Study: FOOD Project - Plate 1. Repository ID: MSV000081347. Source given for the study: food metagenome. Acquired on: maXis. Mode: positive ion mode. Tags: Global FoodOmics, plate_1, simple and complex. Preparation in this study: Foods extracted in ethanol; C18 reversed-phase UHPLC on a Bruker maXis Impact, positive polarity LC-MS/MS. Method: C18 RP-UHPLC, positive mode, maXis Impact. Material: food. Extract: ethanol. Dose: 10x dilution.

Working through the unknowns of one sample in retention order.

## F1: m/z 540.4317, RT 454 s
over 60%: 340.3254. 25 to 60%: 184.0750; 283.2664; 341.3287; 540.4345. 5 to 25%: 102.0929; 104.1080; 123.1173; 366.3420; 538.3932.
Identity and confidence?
By mass alone: 123.1173 C9H15+, 104.1080 C5H14NO+, 102.0929 C5H12NO+. Formula: undetermined. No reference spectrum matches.

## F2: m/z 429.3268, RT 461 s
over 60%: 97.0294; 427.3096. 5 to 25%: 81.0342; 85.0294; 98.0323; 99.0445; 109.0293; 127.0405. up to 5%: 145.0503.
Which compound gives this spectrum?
Best ion formula, uncertain: C24H45O6+. This scan alone may not settle the call. Estimated probability 0.81.
Peak assignments: 81.0342: C5H5O+ | 85.0294: C4H5O2+ | 97.0294: C5H5O2+ | 99.0445: C5H7O2+ | 109.0293: C6H5O2+ | 127.0405: C6H7O3+ | 145.0503: C6H9O4+

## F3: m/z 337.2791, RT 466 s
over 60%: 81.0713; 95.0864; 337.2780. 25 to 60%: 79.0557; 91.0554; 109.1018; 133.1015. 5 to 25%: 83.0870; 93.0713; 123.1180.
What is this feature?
By mass alone: 123.1180 C9H15+, 109.1018 C8H13+, 95.0864 C7H11+, 93.0713 C7H9+, 83.0870 C6H11+, 81.0713 C6H9+, 79.0557 C6H7+. Formula: undetermined. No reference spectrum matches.

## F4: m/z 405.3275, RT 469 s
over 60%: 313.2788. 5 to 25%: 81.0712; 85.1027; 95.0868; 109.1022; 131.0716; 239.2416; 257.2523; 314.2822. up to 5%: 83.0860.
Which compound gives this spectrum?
By mass alone: 109.1022 C8H13+, 95.0868 C7H11+, 85.1027 C6H13+, 81.0712 C6H9+. Formula: undetermined. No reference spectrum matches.

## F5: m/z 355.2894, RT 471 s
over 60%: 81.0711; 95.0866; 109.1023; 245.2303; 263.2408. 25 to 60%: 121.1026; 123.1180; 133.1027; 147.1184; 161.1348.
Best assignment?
Ion C21H39O4+, likely [M+H]+ of C21H38O4; structure open. Estimated probability 0.96.
Peak assignments: 81.0711: C6H9+ | 95.0866: C7H11+ | 109.1023: C8H13+ | 121.1026: C9H13+ | 123.1180: C9H15+ | 133.1027: C10H13+ | 147.1184: C11H15+

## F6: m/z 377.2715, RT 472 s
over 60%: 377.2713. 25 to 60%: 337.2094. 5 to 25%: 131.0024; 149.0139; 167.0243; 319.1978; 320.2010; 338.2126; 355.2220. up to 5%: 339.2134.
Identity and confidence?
Formula: undetermined. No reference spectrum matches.

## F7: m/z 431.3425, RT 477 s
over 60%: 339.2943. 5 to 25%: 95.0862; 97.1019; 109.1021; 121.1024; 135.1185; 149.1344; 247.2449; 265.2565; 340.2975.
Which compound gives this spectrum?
By mass alone: 135.1185 C10H15+, 121.1024 C9H13+, 109.1021 C8H13+, 97.1019 C7H13+, 95.0862 C7H11+. Formula: undetermined. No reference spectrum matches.

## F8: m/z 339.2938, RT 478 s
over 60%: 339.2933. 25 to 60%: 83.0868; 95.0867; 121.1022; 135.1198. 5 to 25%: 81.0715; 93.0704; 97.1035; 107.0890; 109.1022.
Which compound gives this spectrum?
Composition C21H39O3+; not identified further. Class: Glycerolipids. Estimated probability 1.00.
Peak assignments: 81.0715: C6H9+ | 83.0868: C6H11+ | 93.0704: C7H9+ | 95.0867: C7H11+ | 109.1022: C8H13+ | 121.1022: C9H13+ | 339.2933: precursor

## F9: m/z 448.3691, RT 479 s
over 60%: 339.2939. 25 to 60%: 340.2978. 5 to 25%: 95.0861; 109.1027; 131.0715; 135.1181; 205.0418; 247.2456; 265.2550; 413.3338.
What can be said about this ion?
Losses from the precursor: H2O + NH3 to 413.3338. By mass alone: 135.1181 C10H15+, 109.1027 C8H13+, 95.0861 C7H11+. Formula: undetermined. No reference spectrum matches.

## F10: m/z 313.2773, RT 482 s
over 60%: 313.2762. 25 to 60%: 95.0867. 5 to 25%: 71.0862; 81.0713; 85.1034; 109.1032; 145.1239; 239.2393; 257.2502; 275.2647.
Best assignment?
Best ion formula, uncertain: C19H37O3+. This scan alone may not settle the call. Estimated probability 0.68.
Peak assignments: 71.0862: C5H11+ | 81.0713: C6H9+ | 95.0867: C7H11+ | 145.1239: C8H17O2+ loss of C11H20O | 239.2393: C16H31O+ loss of C3H6O2 | 257.2502: C16H33O2+ loss of C3H4O | 313.2762: precursor

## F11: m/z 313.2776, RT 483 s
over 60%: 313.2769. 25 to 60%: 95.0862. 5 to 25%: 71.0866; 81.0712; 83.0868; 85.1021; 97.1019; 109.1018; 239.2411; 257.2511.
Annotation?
Best ion formula, uncertain: C19H37O3+. This scan alone may not settle the call. Estimated probability 0.83.
Peak assignments: 71.0866: C5H11+ | 81.0712: C6H9+ | 83.0868: C6H11+ | 85.1021: C6H13+ | 95.0862: C7H11+ | 97.1019: C7H13+ | 109.1018: C8H13+ | 313.2769: precursor

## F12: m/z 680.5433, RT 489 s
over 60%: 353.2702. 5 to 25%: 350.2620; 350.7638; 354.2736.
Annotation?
Ranked ion formulas (unconfirmed): C40H74NO7+ (85% of fragment height); C35H74N3O9+ (85% of fragment height). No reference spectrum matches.

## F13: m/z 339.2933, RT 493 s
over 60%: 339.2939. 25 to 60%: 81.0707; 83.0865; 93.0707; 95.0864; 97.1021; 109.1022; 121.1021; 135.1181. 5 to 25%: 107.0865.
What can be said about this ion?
By mass alone: 135.1181 C10H15+, 121.1021 C9H13+, 109.1022 C8H13+, 107.0865 C8H11+, 97.1021 C7H13+, 95.0864 C7H11+, 93.0707 C7H9+, 83.0865 C6H11+, 81.0707 C6H9+. Ranked ion formulas (unconfirmed): C21H39O3+ (97% of fragment height). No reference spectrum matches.

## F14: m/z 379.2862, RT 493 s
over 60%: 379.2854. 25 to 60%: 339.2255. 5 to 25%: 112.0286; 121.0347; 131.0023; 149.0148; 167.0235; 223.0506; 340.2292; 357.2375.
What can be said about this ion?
Composition C21H40NaO4+; not identified further. This ion alone may not settle the call.

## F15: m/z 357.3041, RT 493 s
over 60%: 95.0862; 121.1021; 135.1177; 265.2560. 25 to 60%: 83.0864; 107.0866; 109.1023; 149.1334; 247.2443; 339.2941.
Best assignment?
Best ion formula, uncertain: C21H41O4+. This ion alone may not settle the call. Estimated probability 0.66.
Peak assignments: 83.0864: C6H11+ | 95.0862: C7H11+ | 107.0866: C8H11+ | 109.1023: C8H13+ | 121.1021: C9H13+ | 135.1177: C10H15+ | 149.1334: C11H17+ | 247.2443: C18H31+ loss of C3H10O4
